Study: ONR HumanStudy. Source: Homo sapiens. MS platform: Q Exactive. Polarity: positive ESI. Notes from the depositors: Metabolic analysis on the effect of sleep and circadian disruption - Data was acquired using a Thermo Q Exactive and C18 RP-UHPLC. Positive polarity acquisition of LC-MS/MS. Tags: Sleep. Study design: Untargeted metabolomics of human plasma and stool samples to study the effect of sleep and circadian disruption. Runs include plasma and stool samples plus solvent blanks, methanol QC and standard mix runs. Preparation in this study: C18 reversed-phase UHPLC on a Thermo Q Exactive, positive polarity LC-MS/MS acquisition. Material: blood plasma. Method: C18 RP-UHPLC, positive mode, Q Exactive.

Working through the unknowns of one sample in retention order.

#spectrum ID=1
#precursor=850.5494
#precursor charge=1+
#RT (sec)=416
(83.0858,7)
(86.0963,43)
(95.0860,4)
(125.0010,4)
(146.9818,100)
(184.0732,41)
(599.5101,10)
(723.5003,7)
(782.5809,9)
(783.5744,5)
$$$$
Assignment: By mass alone: 86.0963 C5H12N+, 83.0858 C6H11+.

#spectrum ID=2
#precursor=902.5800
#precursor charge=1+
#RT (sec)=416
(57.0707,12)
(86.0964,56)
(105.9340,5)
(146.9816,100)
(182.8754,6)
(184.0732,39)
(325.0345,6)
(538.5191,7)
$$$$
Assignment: By mass alone: 86.0964 C5H12N+, 57.0707 C4H9+.

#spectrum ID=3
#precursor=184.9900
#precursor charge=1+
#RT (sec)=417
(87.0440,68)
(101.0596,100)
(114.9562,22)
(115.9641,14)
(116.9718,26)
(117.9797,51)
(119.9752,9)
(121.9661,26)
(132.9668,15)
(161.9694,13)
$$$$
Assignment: Likely inorganic or metal-containing ion. Estimated probability 0.80.

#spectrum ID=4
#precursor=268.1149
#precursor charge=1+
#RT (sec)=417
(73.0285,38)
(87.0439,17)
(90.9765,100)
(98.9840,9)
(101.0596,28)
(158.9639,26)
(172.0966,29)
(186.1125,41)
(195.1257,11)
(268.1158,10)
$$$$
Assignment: By mass alone: 87.0439 C4H7O2+, 73.0285 C3H5O2+.

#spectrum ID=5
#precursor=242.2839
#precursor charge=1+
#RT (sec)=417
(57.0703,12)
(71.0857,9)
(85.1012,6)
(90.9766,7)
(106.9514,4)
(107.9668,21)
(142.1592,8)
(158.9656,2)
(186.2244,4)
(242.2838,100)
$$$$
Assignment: Ion formula C16H36N+; adduct and structure open.

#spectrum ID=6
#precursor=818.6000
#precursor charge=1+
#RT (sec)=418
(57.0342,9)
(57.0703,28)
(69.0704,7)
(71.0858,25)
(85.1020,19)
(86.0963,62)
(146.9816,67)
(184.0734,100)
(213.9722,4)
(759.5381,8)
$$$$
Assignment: By mass alone: 86.0963 C5H12N+, 85.1020 C6H13+, 71.0858 C5H11+, 69.0704 C5H9+, 57.0703 C4H9+, 57.0342 C3H5O+.

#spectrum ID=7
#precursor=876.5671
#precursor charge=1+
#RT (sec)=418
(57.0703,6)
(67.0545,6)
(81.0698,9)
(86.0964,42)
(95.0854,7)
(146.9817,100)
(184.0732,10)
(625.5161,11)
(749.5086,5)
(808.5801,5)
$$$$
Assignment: By mass alone: 95.0854 C7H11+, 86.0964 C5H12N+, 81.0698 C6H9+, 67.0545 C5H7+, 57.0703 C4H9+.

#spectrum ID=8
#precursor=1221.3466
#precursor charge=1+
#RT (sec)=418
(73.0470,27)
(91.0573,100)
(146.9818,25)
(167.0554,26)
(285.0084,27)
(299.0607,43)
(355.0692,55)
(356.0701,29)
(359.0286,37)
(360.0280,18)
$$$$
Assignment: Likely siloxane background ion. Estimated probability 0.95.

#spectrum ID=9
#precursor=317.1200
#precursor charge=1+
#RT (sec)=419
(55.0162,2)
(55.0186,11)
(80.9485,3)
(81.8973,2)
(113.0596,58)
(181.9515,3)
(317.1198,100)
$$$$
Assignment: C12H22NaO8+; most likely C12H22O8 as [M+Na]+. No structure assigned. This ion alone may not settle the call. Estimated probability 0.74.
Peak assignments: 317.1198 precursor | 113.0596 C6H9O2+ | 55.0186 C3H3O+

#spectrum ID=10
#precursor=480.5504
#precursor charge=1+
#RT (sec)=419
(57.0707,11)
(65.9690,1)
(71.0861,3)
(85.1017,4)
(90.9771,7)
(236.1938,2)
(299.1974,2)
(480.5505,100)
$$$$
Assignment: Ion formula probably C33H70N+. A better scan would help confirm this. Estimated probability 0.80.
Possible structures for C33H69N [M+H]+ (probability): N-hexadecyl-N-methylhexadecan-1-amine, CCCCCCCCCCCCCCCCN(C)CCCCCCCCCCCCCCCC 0.09 | N-methyldotriacontan-1-amine, CCCCCCCCCCCCCCCCCCCCCCCCCCCCCCCCNC 0.03 | something else 0.88
Peak assignments: 480.5505 precursor | 85.1017 C6H13+ | 71.0861 C5H11+ | 57.0707 C4H9+

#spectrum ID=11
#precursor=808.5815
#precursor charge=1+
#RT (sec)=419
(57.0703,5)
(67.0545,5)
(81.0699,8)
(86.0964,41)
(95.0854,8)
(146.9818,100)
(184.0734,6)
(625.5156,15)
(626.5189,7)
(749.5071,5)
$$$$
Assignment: C44H84NNaO8P+; most likely C44H84NO8P as [M+Na]+. No structure assigned. Class: Glycerophospholipids. Estimated probability 0.73.
Peak assignments: 749.5071 C41H75NaO8P+ loss of C3H9N | 146.9818 C2H5NaO4P+ | 95.0854 C7H11+ | 86.0964 C5H12N+ | 81.0699 C6H9+ | 67.0545 C5H7+ | 57.0703 C4H9+

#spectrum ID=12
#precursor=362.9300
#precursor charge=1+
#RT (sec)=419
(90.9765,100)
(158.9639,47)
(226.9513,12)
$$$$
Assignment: Likely salt cluster ion: C2H9O10SNa6+. Estimated probability 0.97.

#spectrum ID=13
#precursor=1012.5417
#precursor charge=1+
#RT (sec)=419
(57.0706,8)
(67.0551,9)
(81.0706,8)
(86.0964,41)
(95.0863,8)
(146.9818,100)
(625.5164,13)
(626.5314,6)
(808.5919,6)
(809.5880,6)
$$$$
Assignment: By mass alone: 95.0863 C7H11+, 86.0964 C5H12N+, 81.0706 C6H9+, 67.0551 C5H7+, 57.0706 C4H9+.

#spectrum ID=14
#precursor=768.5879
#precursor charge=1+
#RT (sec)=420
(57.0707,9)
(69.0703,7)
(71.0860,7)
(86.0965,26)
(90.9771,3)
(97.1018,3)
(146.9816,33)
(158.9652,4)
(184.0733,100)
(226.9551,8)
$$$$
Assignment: Probably PC O-36:4, C44H82NO7P, as [M+H]+. Estimated probability 0.78.
Peak assignments: 184.0733 C5H15NO4P+ | 86.0965 C5H12N+ | 71.0860 C5H11+ | 69.0703 C5H9+ | 57.0707 C4H9+

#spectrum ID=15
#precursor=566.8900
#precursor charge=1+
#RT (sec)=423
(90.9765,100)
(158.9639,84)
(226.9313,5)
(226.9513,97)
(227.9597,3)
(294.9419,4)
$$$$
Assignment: Likely inorganic or metal-containing ion. Estimated probability 0.80.

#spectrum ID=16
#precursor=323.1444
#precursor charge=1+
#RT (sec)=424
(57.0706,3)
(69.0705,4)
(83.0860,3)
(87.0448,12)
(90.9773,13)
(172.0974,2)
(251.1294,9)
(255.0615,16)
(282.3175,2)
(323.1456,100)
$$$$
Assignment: By mass alone: 172.0974 C8H14NO3+, 87.0448 C4H7O2+, 83.0860 C6H11+, 69.0705 C5H9+, 57.0706 C4H9+.

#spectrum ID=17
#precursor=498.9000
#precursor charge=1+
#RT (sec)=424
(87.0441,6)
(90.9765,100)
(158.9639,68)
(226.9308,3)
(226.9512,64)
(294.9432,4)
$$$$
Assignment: Likely salt cluster ion: C7H3O10F6Na6+. Estimated probability 0.96.

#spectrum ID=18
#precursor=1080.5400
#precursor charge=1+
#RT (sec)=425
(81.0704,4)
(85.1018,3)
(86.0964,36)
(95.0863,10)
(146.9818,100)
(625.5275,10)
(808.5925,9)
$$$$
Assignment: By mass alone: 95.0863 C7H11+, 86.0964 C5H12N+.

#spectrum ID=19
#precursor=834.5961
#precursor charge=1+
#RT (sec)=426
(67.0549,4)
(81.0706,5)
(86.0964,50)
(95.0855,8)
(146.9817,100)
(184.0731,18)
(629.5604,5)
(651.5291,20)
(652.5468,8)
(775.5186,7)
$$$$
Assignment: C46H86NNaO8P+; most likely C46H86NO8P as [M+Na]+. No structure assigned. Class: Glycerophospholipids. Estimated probability 0.82.
Peak assignments: 146.9817 C2H5NaO4P+ | 95.0855 C7H11+ | 86.0964 C5H12N+ | 81.0706 C6H9+ | 67.0549 C5H7+

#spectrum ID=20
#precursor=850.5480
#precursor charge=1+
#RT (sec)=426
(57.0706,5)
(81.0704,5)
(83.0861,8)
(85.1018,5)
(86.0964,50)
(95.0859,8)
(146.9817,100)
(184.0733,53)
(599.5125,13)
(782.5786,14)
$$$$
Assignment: By mass alone: 95.0859 C7H11+, 86.0964 C5H12N+, 83.0861 C6H11+.

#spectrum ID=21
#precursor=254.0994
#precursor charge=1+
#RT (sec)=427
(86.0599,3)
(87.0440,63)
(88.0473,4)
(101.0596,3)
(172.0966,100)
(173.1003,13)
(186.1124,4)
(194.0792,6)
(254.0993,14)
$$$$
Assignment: [M+Na]+ of C10H17NO5; best candidate, uncertain: 2-[acetyl(2-acetyloxyethyl)amino]ethyl acetate, CC(=O)OCCN(CCOC(C)=O)C(C)=O. Class: Carboxylic acids and derivatives. Estimated probability 0.65.
Possible structures for C10H17NO5 [M+Na]+ (probability): 2-[acetyl(2-acetyloxyethyl)amino]ethyl acetate, CC(=O)OCCN(CCOC(C)=O)C(C)=O 0.65 | something else 0.35
Peak assignments: 254.0993 precursor | 194.0792 C8H13NNaO3+ loss of C2H4O2 | 172.0966 C8H14NO3+ loss of C2H3NaO2 | 87.0440 C4H7O2+

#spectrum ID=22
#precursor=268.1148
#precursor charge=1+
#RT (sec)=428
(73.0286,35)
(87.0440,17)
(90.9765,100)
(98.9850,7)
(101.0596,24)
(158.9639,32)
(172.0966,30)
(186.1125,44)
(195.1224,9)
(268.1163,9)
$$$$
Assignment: By mass alone: 87.0440 C4H7O2+, 73.0286 C3H5O2+.

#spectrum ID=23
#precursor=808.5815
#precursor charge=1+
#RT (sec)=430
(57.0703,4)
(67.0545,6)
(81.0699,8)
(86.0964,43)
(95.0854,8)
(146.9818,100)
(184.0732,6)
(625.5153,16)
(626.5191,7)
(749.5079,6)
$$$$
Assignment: C44H84NNaO8P+; most likely C44H84NO8P as [M+Na]+. No structure assigned. Class: Glycerophospholipids. Estimated probability 0.73.
Peak assignments: 749.5079 C41H75NaO8P+ loss of C3H9N | 146.9818 C2H5NaO4P+ | 95.0854 C7H11+ | 86.0964 C5H12N+ | 81.0699 C6H9+ | 67.0545 C5H7+ | 57.0703 C4H9+

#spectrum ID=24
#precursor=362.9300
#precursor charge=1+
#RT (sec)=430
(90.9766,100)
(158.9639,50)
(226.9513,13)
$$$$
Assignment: Likely salt cluster ion: C2H9O10SNa6+. Estimated probability 0.97.

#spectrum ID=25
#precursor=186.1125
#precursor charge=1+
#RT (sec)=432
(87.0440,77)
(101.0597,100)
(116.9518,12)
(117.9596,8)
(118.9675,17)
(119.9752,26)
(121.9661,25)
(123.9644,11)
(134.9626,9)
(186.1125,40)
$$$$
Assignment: Ion formula probably C9H16NO3+. Estimated probability 0.63.
Peak assignments: 186.1125 precursor | 101.0597 C5H9O2+ loss of C4H7NO | 87.0440 C4H7O2+ loss of C5H9NO

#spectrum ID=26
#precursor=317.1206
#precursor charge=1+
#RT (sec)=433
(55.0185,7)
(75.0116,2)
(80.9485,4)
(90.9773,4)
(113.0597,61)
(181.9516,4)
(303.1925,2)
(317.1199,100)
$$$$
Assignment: Ion formula probably C12H22NaO8+. This ion alone may not settle the call. Estimated probability 0.73.
Peak assignments: 317.1199 precursor | 113.0597 C6H9O2+ | 55.0185 C3H3O+

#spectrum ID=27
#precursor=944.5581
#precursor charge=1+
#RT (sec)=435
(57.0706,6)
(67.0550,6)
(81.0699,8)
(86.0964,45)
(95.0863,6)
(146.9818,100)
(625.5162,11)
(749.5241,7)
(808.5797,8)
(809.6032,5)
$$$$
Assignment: By mass alone: 95.0863 C7H11+, 86.0964 C5H12N+, 81.0699 C6H9+, 67.0550 C5H7+, 57.0706 C4H9+.

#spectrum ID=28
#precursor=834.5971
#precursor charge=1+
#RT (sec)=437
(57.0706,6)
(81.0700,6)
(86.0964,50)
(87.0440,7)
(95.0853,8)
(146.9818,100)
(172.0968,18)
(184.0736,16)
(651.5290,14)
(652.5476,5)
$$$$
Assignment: C46H86NNaO8P+; most likely C46H86NO8P as [M+Na]+. No structure assigned. Class: Glycerophospholipids. Estimated probability 0.81.
Peak assignments: 172.0968 C8H14NO3+ | 146.9818 C2H5NaO4P+ | 95.0853 C7H11+ | 87.0440 C4H7O2+ | 86.0964 C5H12N+ | 81.0700 C6H9+ | 57.0706 C4H9+

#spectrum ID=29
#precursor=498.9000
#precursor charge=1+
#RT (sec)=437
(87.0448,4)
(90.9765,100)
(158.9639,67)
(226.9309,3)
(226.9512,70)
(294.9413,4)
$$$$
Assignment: Likely salt cluster ion: C7H3O10F6Na6+. Estimated probability 0.96.

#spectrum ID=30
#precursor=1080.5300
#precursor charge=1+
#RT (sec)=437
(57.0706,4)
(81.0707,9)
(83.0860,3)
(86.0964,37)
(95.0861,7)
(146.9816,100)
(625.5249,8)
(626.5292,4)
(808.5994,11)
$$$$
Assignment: By mass alone: 95.0861 C7H11+, 86.0964 C5H12N+, 81.0707 C6H9+.

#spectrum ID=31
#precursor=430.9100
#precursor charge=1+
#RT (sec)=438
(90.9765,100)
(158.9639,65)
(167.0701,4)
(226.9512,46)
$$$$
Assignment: Likely inorganic or metal-containing ion. Estimated probability 0.80.

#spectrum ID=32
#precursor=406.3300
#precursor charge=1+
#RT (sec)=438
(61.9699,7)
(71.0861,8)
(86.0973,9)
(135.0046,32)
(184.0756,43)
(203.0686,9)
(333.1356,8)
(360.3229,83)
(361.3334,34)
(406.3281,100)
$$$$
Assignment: By mass alone: 86.0973 C5H12N+, 71.0861 C5H11+.

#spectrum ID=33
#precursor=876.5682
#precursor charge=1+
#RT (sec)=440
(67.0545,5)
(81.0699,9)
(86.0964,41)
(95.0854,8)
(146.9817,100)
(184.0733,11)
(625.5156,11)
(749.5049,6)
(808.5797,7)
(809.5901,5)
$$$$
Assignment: By mass alone: 95.0854 C7H11+, 86.0964 C5H12N+, 81.0699 C6H9+.

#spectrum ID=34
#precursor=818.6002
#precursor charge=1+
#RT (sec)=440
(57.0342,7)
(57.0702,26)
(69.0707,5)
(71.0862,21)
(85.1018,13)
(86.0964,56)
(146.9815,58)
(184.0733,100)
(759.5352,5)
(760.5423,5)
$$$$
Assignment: By mass alone: 86.0964 C5H12N+, 85.1018 C6H13+, 71.0862 C5H11+, 57.0702 C4H9+, 57.0342 C3H5O+.
